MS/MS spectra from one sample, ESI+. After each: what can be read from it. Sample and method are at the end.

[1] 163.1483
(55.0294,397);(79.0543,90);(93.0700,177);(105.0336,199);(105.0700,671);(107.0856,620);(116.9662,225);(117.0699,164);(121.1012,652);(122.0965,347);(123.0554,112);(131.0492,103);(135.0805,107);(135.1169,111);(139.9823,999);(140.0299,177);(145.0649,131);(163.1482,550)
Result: Tentative composition C12H19+. RT = 223 s

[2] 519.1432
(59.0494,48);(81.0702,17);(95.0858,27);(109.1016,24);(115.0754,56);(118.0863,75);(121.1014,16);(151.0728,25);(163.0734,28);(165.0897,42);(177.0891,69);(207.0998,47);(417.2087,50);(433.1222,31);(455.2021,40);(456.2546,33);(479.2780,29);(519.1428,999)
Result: Low-mass fragments fit 121.1014 C9H13+, 118.0863 C5H12NO2+, 115.0754 C6H11O2+, 109.1016 C8H13+, 95.0858 C7H11+, 81.0702 C6H9+, 59.0494 C3H7O+. Formula: undetermined. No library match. RT = 302 s

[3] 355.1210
(205.1223,999) [C13H17O2+];(206.1257,77);(233.1172,590) [C14H17O3+];(234.1205,53);(251.1277,102) [C14H19O4+];(274.1439,43);(355.1205,53) [precursor]
Result: Tentative composition C17H23O6S+. Estimated probability 0.74. RT = 254 s

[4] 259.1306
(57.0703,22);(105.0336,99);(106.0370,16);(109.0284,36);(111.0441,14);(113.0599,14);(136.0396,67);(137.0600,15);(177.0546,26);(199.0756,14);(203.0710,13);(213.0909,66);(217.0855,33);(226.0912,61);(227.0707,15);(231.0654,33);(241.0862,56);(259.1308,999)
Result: The ion is C14H20NaO3+. This ion alone may not settle the call. RT = 247 s

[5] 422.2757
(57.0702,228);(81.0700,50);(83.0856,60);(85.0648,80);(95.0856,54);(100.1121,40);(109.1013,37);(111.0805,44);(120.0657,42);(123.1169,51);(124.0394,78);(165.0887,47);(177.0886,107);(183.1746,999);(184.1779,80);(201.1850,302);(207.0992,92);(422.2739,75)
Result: Low-mass fragments fit 124.0394 C6H6NO2+, 123.1169 C9H15+, 95.0856 C7H11+, 85.0648 C5H9O+, 83.0856 C6H11+, 57.0702 C4H9+. Candidate ion formulas, none certain: C20H40NO8+ 0.12. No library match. RT = 294 s

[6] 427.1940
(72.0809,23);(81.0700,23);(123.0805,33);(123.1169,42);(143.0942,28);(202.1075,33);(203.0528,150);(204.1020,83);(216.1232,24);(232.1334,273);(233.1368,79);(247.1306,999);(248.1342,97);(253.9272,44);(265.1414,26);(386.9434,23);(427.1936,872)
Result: Mass differences fit C6H12O6 to 247.1306. Formula: undetermined. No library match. RT = 212 s

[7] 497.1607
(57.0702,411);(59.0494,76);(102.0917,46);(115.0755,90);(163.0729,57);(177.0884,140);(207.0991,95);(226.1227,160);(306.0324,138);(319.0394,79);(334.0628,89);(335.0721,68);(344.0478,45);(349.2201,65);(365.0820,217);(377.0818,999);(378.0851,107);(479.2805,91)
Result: Low-mass fragments fit 115.0755 C6H11O2+, 59.0494 C3H7O+, 57.0702 C4H9+. Formula: undetermined. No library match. RT = 302 s

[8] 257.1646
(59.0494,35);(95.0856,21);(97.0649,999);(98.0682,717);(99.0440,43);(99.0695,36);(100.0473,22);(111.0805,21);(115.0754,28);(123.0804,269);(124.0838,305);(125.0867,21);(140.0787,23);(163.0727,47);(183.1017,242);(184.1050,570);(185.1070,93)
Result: Low-mass fragments fit 123.0804 C8H11O+, 97.0649 C6H9O+. Formula: undetermined. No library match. RT = 260 s

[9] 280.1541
(57.0702,985) [C4H9+];(81.0700,72) [C6H9+];(83.0492,121) [C5H7O+];(85.0648,153) [C5H9O+];(95.0856,83) [C7H11+];(135.0806,72) [C9H11O+];(139.0391,358) [C7H7O3+];(149.0235,114) [C8H5O3+];(178.0863,86) [C10H12NO2+];(179.1066,85) [C11H15O2+];(192.1384,633) [C12H18NO+ (C3H4O3 lost)];(196.0968,179) [C10H14NO3+ (C5H8O lost)];(245.0811,155);(252.1596,320) [C14H22NO3+ (CO lost)];(258.0922,83);(261.1487,999);(262.1520,315);(280.1581,302)
Result: Tentative composition C15H22NO4+. Estimated probability 0.77. RT = 242 s

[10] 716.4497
(67.0545,32);(69.0700,29);(81.0700,44) [C6H9+];(83.0856,24);(95.0856,43) [C7H11+];(109.1013,22);(282.2065,529) [C16H28NO3+];(283.2099,48);(306.2792,58) [C20H36NO+];(337.2738,126) [C21H37O3+];(380.1832,999) [C16H31NO7P+];(381.1865,99);(575.5031,24)
Result: Tentative composition C37H67NO10P+. Estimated probability 0.74. RT = 438 s

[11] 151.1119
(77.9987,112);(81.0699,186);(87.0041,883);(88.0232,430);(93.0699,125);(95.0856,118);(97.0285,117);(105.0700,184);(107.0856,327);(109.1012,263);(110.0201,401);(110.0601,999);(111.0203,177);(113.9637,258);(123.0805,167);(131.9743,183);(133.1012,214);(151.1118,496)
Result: The ion is C10H15O+. Some main peaks are unassigned, so the spectrum may be mixed. RT = 235 s

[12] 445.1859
(57.0339,839) [C3H5O+];(99.0442,477) [C5H7O2+];(175.0755,151) [C11H11O2+];(203.0705,110) [C12H11O3+];(233.1174,333) [C14H17O3+];(259.0967,119) [C15H15O4+];(271.0595,146) [C15H11O5+];(271.0954,122);(285.0760,177) [C16H13O5+];(299.0916,405) [C17H15O5+];(303.0862,275) [C16H15O6+];(345.0966,201) [C18H17O7+];(355.1176,334) [C20H19O6+ (C4H10O2 lost)];(373.1278,999) [C20H21O7+ (C4H8O lost)];(374.1312,130);(391.1390,123) [C20H23O8+ (C4H6 lost)];(427.2846,116);(445.1808,170) [precursor]
Result: Tentative composition C24H29O8+. Estimated probability 0.59. RT = 294 s

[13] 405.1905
(69.0337,56) [C4H5O+];(107.0856,36);(109.0649,115) [C7H9O+];(109.1012,58) [C8H13+];(137.0598,625) [C8H9O2+];(153.0547,719) [C8H9O3+];(154.0581,43);(163.0746,63) [C10H11O2+];(177.0886,46);(197.0447,999) [C9H9O5+];(198.0478,53);(221.1171,117) [C13H17O3+];(253.1435,542) [C14H21O4+];(254.1465,36);(279.1592,99) [C16H23O4+];(347.1284,44);(365.1404,42);(387.2177,129)
Result: Likely formula C22H28O7 ([M+H]+, ion C22H29O7+). Estimated probability 0.79. RT = 328 s.
Ranked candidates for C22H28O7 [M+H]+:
  c1ccc2c(c1)OCCOCCOCCOc1ccccc1OCCOCCO2 0.19
  not listed 0.81

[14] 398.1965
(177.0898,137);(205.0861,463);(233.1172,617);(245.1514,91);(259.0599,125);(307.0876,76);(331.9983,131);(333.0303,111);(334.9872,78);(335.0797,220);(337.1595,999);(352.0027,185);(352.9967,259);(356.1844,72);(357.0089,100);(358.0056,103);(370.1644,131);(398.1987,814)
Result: Mass differences fit C2H4 to 370.1644. Formula: undetermined. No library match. RT = 267 s

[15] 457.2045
(71.0493,39) [C4H7O+];(81.0701,18);(95.0855,20);(97.0649,56) [C6H9O+];(111.0805,29) [C7H11O+];(123.0803,24) [C8H11O+];(173.0965,28) [C12H13O+];(177.1275,18);(191.0681,39) [C9H12NaO3+];(203.0529,74) [C6H12NaO6+];(203.1069,31) [C13H15O2+];(277.1411,576) [C14H22NaO4+];(278.1443,41);(281.1543,23);(295.1524,24) [C14H24NaO5+];(421.2367,18);(439.2410,18);(457.2035,999) [precursor]
Result: Tentative composition C20H34NaO10+. Estimated probability 0.76. RT = 255 s

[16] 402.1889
(81.0700,5);(95.0857,6);(107.0856,6);(121.1015,7);(133.1013,6);(135.1169,6);(177.0522,16) [C8H10NaO3+];(247.1671,197) [C14H24NaO2+];(248.1704,43);(365.2482,8);(383.2592,9);(384.1802,7);(384.2598,5);(402.1885,999) [precursor]
Result: Tentative composition C20H29NNaO6+. Estimated probability 0.79. RT = 288 s

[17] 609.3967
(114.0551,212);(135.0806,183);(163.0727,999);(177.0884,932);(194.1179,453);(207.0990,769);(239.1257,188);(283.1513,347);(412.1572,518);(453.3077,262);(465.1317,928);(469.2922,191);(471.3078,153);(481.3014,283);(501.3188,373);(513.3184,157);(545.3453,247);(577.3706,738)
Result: Mass differences fit CH4O to 577.3706. Low-mass fragments fit 135.0806 C9H11O+, 114.0551 C5H8NO2+. Formula: undetermined. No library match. RT = 430 s

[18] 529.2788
(57.0338,51) [C3H5O+];(89.0598,91);(107.0492,86) [C7H7O+];(119.0857,127) [C9H11+];(121.0649,50) [C8H9O+];(136.0620,59);(177.0546,56) [C10H9O3+];(205.0861,144) [C12H13O3+];(217.1225,262) [C14H17O2+];(223.0966,267) [C12H15O4+];(229.1952,53) [C17H25+];(235.1329,999) [C14H19O3+];(236.1364,78);(277.1436,638) [C16H21O4+];(278.1474,55);(412.1572,90);(458.1629,89);(469.2210,51) [C27H33O7+ (C3H8O lost)]
Result: Likely formula C30H40O8 ([M+H]+, ion C30H41O8+). Estimated probability 0.80. RT = 412 s

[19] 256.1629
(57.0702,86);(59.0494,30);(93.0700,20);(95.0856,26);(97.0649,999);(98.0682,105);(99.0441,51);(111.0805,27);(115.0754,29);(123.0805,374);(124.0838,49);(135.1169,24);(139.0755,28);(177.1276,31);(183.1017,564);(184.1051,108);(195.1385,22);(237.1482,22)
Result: Tentative composition C14H23O4+. What was isolated is the M+1 isotope of that ion. Estimated probability 0.70. RT = 293 s

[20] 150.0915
(77.9987,23);(80.0495,28) [C5H6N+ (C4H6O lost)];(83.0491,18) [C5H7O+ (C4H5N lost)];(87.0041,187);(93.0700,18) [C7H9+ (C2H3NO lost)];(96.0094,19);(105.0336,58) [C7H5O+ (C2H7N lost)];(105.0699,29) [C8H9+ (CH3NO lost)];(106.0652,167) [C7H8N+ (C2H4O lost)];(107.0855,21) [C8H11+ (HNCO lost)];(110.0201,80);(113.9637,50);(122.0965,57) [C8H12N+ (CO lost)];(123.0804,28) [C8H11O+ (HCN lost)];(131.9744,38);(132.0809,23) [C9H10N+ (H2O lost)];(133.1013,16);(150.0914,999) [precursor]
Result: The ion is C9H12NO+. Estimated probability 0.97. RT = 229 s

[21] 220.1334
(69.0336,59) [C4H5O+];(83.0492,11) [C5H7O+];(105.0699,8) [C8H9+];(111.0441,107) [C6H7O2+];(137.0598,11) [C8H9O2+ (C5H9N lost)];(161.0596,8) [C10H9O2+ (C3H9N lost)];(165.0553,12);(175.0754,21) [C11H11O2+ (C2H7N lost)];(175.1115,10) [C12H15O+ (CH3NO lost)];(177.0547,9);(177.0913,25) [C11H13O2+ (C2H5N lost)];(179.0703,11);(191.0707,13);(192.1019,53) [C11H14NO2+ (C2H4 lost)];(193.0857,25);(203.0699,9);(203.1059,9) [C13H15O2+ (NH3 lost)];(220.1331,999) [precursor]
Result: Likely formula C13H17NO2 ([M+H]+, ion C13H18NO2+). Estimated probability 0.84. RT = 202 s

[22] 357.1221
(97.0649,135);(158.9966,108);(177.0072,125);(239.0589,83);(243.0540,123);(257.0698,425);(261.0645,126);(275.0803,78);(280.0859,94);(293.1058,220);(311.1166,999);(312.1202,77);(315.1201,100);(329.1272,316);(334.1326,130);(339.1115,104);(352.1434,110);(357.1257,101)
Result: Mass differences fit H2O to 339.1115, CO to 329.1272, CH2O2 to 311.1166, CH2O2 + H2O to 293.1058. Low-mass fragments fit 97.0649 C6H9O+. Formula: undetermined. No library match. RT = 257 s

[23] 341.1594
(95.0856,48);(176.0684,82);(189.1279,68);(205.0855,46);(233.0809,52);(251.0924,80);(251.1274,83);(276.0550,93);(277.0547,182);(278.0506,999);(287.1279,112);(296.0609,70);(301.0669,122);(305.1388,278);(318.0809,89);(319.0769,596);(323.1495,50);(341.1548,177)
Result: Tentative composition C17H25O7+. Some main peaks are unassigned, so the spectrum may be mixed. RT = 235 s

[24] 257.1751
(57.0702,999) [C4H9+];(58.0736,31);(85.0649,140) [C5H9O+];(95.0856,36);(97.0649,201) [C6H9O+];(98.0682,126);(109.1013,53) [C8H13+];(115.0754,28);(123.0806,81) [C8H11O+];(124.0840,61);(125.0961,43) [C8H13O+];(137.0962,33);(141.0911,43) [C8H13O2+];(155.1067,160) [C9H15O2+];(173.1176,53) [C9H17O3+ (C5H8O lost)];(183.1020,61) [C10H15O3+ (C4H10O lost)];(184.1052,117);(185.1071,26)
Result: Likely formula C14H24O4 ([M+H]+, ion C14H25O4+). Estimated probability 0.81. RT = 291 s

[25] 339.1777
(57.0702,301) [C4H9+];(62.0603,260);(72.0809,221);(81.0700,125) [C6H9+];(94.0390,691);(95.0854,140) [C7H11+];(97.0648,127) [C6H9O+];(137.0574,709) [C6H10NaO2+];(153.1275,247) [C10H17O+];(177.1251,110) [C10H18NaO+];(214.1440,162);(221.1149,999) [C11H18NaO3+];(235.1306,459) [C12H20NaO3+];(236.1382,688);(241.9695,120);(279.1573,234) [C14H24NaO4+ (C2H4O2 lost)];(317.6779,183);(320.2584,223)
Result: Tentative composition C16H28NaO6+. Estimated probability 0.59. RT = 357 s

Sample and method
Organism: Alternaria
Mass spectrometer: Q Exactive
This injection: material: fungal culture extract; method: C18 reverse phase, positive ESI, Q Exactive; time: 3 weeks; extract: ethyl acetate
Title: Chemical and Genetic Fungal Diversity
Keywords: LCMS, ALTERNARIA
